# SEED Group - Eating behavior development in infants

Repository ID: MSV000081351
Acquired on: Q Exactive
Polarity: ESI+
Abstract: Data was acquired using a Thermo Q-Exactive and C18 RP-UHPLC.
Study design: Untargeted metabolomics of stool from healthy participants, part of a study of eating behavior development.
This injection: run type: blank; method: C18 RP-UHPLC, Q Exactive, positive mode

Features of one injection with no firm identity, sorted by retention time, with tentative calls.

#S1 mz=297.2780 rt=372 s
1) [57.0704, 259] [C4H9+]
2) [69.0702, 481] [C5H9+]
3) [81.0701, 359] [C6H9+]
4) [83.0856, 369] [C6H11+]
5) [95.0855, 429] [C7H11+]
6) [97.1012, 290] [C7H13+]
7) [107.0856, 252] [C8H11+]
8) [121.1012, 393] [C9H13+]
9) [135.1168, 455] [C10H15+]
10) [149.1325, 263] [C11H17+]
11) [232.9280, 999]
12) [247.2418, 435] [C18H31+ (loss of CH6O2)]
13) [250.9382, 566]
14) [265.2512, 267] [C18H33O+ (loss of CH4O)]
Result: Composition C19H37O2+; not identified further. Estimated probability 0.93.

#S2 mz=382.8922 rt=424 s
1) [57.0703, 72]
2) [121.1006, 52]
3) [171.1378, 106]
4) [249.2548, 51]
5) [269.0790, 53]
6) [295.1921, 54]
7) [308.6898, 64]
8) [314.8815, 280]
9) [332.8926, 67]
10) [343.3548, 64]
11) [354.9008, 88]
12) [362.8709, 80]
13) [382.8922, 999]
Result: Low-mass fragments fit 121.1006 C9H13+, 57.0703 C4H9+. Formula: undetermined. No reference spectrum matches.

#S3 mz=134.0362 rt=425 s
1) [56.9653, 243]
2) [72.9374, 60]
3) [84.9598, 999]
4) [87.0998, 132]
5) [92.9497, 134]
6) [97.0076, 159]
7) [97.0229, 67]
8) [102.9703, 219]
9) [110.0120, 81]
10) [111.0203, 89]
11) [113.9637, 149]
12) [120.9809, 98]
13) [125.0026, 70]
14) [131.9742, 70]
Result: Likely calcium adduct ion: CaC2H10N2O2+. Estimated probability 0.78.

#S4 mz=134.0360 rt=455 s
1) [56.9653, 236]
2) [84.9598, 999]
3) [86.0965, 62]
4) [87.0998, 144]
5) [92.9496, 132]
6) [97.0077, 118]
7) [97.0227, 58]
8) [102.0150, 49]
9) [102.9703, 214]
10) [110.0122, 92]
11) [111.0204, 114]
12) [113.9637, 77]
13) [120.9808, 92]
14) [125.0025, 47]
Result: Likely calcium adduct ion: CaC2H10N2O2+. Estimated probability 0.78.

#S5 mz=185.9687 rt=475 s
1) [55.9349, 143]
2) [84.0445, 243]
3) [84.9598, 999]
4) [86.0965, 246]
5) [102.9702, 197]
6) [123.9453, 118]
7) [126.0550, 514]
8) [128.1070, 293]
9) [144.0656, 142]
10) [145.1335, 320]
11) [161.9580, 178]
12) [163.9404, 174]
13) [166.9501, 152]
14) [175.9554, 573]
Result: Formula: undetermined. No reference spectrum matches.

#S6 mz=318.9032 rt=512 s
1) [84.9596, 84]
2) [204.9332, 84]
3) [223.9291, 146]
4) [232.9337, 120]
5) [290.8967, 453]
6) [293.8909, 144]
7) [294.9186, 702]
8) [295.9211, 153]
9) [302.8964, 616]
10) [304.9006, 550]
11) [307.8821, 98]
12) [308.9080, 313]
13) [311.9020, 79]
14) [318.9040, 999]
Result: Likely inorganic or metal-containing ion. Estimated probability 0.80.

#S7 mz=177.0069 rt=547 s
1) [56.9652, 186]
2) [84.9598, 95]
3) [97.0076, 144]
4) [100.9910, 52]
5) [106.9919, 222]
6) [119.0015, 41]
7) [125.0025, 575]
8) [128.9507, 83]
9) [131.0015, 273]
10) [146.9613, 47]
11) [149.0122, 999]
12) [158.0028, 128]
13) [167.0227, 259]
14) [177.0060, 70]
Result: Likely calcium adduct ion: CaC4H9O5+. Estimated probability 0.91.

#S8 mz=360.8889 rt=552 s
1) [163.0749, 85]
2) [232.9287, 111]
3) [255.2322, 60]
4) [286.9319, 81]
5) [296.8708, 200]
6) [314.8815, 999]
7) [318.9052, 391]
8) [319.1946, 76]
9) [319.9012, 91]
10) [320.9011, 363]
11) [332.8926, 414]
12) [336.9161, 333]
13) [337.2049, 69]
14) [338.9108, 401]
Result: Likely inorganic or metal-containing ion. Estimated probability 0.80.

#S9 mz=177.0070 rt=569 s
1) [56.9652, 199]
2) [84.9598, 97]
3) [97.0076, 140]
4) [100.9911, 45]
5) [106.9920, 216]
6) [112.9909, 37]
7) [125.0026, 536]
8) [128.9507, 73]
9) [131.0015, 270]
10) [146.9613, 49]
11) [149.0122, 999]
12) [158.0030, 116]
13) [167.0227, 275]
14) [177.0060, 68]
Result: Likely calcium adduct ion: CaC4H9O5+. Estimated probability 0.91.
